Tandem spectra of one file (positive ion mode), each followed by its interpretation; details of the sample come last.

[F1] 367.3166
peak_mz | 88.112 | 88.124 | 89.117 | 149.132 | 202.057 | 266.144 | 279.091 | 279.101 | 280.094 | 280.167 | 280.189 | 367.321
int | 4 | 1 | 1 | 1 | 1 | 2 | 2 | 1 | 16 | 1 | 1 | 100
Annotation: Low-mass fragments fit 149.132 C11H17+, 88.112 C5H14N+. Retention 4.3 min.

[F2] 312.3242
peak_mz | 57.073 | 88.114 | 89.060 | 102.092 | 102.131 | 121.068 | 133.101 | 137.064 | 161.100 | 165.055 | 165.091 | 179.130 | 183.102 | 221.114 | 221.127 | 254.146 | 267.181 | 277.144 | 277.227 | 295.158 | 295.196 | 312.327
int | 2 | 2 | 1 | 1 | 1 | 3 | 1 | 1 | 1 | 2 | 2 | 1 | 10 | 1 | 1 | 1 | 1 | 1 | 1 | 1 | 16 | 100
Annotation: Ion formula probably C20H42NO+. The call may need more than this one scan. Retention 4.4 min.

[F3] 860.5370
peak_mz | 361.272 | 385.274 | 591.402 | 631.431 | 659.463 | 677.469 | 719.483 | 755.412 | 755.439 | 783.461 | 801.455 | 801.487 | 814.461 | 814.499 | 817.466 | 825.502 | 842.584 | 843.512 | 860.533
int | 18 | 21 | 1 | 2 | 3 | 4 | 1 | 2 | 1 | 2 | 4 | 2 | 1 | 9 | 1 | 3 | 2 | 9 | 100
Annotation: Neutral losses: NH3 to 843.512, H2O + NH3 to 825.502, C2H6O to 814.499. Retention 4.4 min.

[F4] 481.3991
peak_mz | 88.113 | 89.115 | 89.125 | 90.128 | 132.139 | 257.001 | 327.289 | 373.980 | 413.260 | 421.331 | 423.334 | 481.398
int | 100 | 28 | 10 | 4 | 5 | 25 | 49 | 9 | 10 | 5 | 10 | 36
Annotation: Ion formula probably C28H53N2O4+. This ion alone may not settle the call. Retention 3.8 min.

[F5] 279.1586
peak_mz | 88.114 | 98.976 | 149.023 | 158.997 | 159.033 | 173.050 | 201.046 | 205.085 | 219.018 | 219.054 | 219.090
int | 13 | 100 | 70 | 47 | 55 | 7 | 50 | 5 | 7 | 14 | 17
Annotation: Ion formula probably C16H23O4+. Possibly formed in the source. Some main peaks are unassigned, so the spectrum may be mixed. Retention 3.8 min.

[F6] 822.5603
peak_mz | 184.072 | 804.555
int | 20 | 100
ann | C9H12O4+• | C46H79NO8P+ loss of H2O
Annotation: Likely the lipid PC 38:6;O (C46H80NO9P, [M+H]+). (p = 0.82). Retention 4.3 min.

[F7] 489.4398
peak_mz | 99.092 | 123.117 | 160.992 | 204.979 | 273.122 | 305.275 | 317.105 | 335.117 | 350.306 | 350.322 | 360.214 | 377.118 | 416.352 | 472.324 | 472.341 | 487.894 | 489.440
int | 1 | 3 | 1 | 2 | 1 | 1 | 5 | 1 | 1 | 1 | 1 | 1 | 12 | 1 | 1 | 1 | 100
ann | C5H11N2+ | C9H15+ | - | - | - | - | - | - | C22H40NO2+ | - | - | - | C27H46NO2+ loss of C4H11N | - | - | - | precursor
Annotation: Ion formula probably C31H57N2O2+. (p = 0.66). Retention 4.2 min.

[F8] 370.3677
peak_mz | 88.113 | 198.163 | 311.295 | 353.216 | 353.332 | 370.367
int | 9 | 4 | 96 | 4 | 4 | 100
ann | - | - | C20H39O2+ loss of C3H9N | - | - | precursor
Annotation: Ion formula C23H48NO2+; adduct and structure open. A better scan would help confirm this. (p = 0.96). Retention 3.8 min.

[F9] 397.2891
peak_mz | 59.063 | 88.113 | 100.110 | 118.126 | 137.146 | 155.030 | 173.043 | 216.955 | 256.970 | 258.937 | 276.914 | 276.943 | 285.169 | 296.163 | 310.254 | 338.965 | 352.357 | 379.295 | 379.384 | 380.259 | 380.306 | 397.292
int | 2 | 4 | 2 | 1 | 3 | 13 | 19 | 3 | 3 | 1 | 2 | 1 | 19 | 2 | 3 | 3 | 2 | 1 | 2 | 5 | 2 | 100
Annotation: Low-mass fragments fit 88.113 C5H14N+. Retention 3.8 min.

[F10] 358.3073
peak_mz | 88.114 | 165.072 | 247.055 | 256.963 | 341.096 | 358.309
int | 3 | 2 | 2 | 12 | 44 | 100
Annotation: Ion formula probably C22H41NNaO+. This ion alone may not settle the call. Retention 3.8 min.

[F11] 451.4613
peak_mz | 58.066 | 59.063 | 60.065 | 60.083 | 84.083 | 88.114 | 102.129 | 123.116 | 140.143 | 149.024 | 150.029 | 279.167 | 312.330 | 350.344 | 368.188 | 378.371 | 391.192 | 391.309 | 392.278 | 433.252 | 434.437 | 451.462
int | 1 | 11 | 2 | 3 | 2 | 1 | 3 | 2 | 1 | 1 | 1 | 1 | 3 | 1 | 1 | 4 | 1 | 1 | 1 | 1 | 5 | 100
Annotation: Likely formula C29H58N2O ([M+H]+, ion C29H59N2O+). Retention 4.2 min.

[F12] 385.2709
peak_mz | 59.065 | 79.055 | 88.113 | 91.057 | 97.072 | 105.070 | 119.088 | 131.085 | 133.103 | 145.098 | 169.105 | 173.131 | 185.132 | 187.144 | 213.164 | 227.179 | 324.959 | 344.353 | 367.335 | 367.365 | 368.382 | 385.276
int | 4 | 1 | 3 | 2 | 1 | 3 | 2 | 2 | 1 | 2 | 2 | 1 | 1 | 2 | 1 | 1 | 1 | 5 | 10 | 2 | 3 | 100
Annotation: Low-mass fragments fit 131.085 C10H11+, 105.070 C8H9+. Retention 4.4 min.

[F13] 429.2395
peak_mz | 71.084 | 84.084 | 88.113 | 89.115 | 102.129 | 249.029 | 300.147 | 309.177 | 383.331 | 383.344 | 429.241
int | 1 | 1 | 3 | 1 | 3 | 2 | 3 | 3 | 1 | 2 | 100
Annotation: Ion formula probably C24H38KO4+. This ion alone may not settle the call. Retention 4.3 min.

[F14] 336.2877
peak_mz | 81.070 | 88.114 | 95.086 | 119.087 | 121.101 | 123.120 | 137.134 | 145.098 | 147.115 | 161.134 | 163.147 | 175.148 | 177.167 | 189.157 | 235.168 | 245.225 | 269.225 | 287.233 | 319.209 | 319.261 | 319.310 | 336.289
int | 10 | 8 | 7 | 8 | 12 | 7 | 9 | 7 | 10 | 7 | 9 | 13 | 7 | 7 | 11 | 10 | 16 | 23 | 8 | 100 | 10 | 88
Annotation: Ion formula probably C21H38NO2+. A better scan would help confirm this. Retention 4.0 min.

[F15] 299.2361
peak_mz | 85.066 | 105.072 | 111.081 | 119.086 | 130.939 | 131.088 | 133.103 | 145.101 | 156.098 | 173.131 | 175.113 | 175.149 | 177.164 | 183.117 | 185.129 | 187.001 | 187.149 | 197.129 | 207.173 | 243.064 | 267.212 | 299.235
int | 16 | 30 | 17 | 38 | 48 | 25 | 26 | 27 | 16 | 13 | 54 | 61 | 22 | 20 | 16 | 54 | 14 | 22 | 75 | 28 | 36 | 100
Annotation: Low-mass fragments fit 145.101 C11H13+, 119.086 C9H11+, 111.081 C7H11O+, 85.066 C5H9O+. Retention 3.8 min.

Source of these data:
Organism: Mus musculus
Health: control
Material: retina
Enos background: +/+
Genotype: db/m
Data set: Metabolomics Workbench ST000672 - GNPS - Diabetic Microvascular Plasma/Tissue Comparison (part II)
